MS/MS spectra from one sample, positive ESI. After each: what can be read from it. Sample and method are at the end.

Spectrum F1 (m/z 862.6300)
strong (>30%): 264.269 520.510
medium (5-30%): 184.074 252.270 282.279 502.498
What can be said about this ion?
A weak lead: Hex2Cer 34:1;O2, C46H87NO13, [M+H]+. Estimated probability 0.69. Retention 18.3 min.
Annotated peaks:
- 252.270 = C17H34N+
- 264.269 = C18H34N+
- 282.279 = C18H36NO+
- 502.498 = C34H64NO+
- 520.510 = C34H66NO2+

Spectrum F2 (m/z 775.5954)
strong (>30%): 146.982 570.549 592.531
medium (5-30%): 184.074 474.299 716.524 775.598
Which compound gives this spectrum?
Tentative composition C42H84N2O8P+. This scan alone may not settle the call. Estimated probability 0.79. Retention 19.4 min.
Annotated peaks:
- 184.074 = C5H15NO4P+
- 474.299 = C24H45NO6P+
- 592.531 = C37H70NO4+
- 716.524 = C39H75NO8P+ (loss of C3H9N)
- 775.598 = C42H84N2O8P+ (precursor)

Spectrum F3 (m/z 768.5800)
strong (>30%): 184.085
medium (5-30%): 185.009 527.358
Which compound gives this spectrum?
Tentative composition C44H81NO7P+. The selected precursor is its M+2 isotope peak. Retention 19.6 min.

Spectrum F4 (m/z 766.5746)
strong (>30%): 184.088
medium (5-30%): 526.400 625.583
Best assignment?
A weak lead: PC 36:3, C44H82NO8P, [M+H-H2O]+. This scan alone may not settle the call. Estimated probability 0.68. Retention 19.7 min.

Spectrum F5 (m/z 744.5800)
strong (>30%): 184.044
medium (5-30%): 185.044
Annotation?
Tentative composition C42H81NO7P+. The selected precursor is its M+2 isotope peak. Estimated probability 0.57. Retention 20.1 min.

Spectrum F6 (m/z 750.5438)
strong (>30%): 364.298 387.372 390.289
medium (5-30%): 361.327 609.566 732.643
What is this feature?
Tentative composition C43H77NO7P+. This scan alone may not settle the call. Estimated probability 0.77. Retention 20.3 min.
Annotated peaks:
- 364.298 = C19H43NO3P+

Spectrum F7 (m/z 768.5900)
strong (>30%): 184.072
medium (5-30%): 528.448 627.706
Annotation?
Tentative composition C44H83NO7P+. Retention 20.4 min.

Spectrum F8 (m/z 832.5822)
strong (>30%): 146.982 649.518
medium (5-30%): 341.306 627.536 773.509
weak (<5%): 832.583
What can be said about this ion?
A weak lead: PC 38:4, C46H84NO8P, [M+Na]+. Estimated probability 0.50. Retention 20.7 min.
Annotated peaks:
- 146.982 = C2H5NaO4P+
- 341.306 = C21H41O3+
- 773.509 = C43H75NaO8P+ (loss of C3H9N)
- 832.583 = C46H84NNaO8P+ (precursor)

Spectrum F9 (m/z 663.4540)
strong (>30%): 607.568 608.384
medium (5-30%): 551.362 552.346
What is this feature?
Ion formula C42H64O4P+; adduct and structure open. This scan alone may not settle the call. Much of the strong signal is not assigned to this ion. Retention 21.1 min.

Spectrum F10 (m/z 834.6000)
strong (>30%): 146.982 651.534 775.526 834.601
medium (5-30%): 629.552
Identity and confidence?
Tentative composition C46H86NNaO8P+. Likely class: Glycerophospholipids. Estimated probability 0.59. Retention 21.4 min.
Annotated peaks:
- 146.982 = C2H5NaO4P+
- 775.526 = C43H77NaO8P+ (loss of C3H9N)
- 834.601 = C46H86NNaO8P+ (precursor)

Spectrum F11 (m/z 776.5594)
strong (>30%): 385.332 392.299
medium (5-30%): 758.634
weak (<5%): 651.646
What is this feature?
Tentative composition C45H79NO7P+. This scan alone may not settle the call. Retention 21.5 min.

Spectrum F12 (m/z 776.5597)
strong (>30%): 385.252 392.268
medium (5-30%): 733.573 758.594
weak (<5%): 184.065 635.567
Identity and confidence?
Ion formula C45H79NO7P+; adduct and structure open. Likely class: Glycerophospholipids. This scan alone may not settle the call. Estimated probability 0.92. Retention 21.6 min.

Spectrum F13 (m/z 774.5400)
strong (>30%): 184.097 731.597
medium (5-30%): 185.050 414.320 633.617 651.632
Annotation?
Ion formula C43H78NNaO7P+; adduct and structure open. Another ion of the same compound would help confirm this. Much of the strong signal is not assigned to this ion. Retention 21.9 min.

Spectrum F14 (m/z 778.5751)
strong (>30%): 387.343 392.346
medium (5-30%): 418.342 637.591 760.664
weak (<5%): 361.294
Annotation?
Tentative composition C45H81NO7P+. Likely class: Glycerophospholipids. This scan alone may not settle the call. Estimated probability 0.80. Retention 21.9 min.
Annotated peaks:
- 637.591 = C44H77O2+

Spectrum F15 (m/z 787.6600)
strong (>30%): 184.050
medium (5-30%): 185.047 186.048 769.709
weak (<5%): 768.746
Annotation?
Probably SM 40:2;O2, C45H89N2O6P, as [M+H]+. The selected precursor is its M+2 isotope peak. Estimated probability 0.82. Retention 22.2 min.

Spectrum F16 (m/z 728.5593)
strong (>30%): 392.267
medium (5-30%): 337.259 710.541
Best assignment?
Ion formula C41H79NO7P+; adduct and structure open. This scan alone may not settle the call. Retention 22.2 min.

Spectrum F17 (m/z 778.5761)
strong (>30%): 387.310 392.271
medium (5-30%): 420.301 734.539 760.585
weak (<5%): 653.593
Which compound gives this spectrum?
Tentative composition C45H81NO7P+. Retention 22.4 min.

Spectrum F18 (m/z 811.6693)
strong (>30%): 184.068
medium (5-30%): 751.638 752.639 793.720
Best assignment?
Tentative composition C47H92N2O6P+. This scan alone may not settle the call. Retention 22.4 min.

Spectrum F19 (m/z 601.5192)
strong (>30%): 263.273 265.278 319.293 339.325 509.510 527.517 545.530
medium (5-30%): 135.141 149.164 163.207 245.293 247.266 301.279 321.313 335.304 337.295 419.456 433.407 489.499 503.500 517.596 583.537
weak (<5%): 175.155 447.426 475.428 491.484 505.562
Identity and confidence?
Tentative composition C39H69O4+. This scan alone may not settle the call. Retention 22.5 min.

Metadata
Species: Homo sapiens
Mass spectrometer: LTQ Velos ETD
Preparation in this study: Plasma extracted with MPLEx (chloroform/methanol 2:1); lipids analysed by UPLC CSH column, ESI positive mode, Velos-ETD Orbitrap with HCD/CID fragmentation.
Method: LC-MS/MS lipidomics, positive mode
Material: blood plasma
Dataset: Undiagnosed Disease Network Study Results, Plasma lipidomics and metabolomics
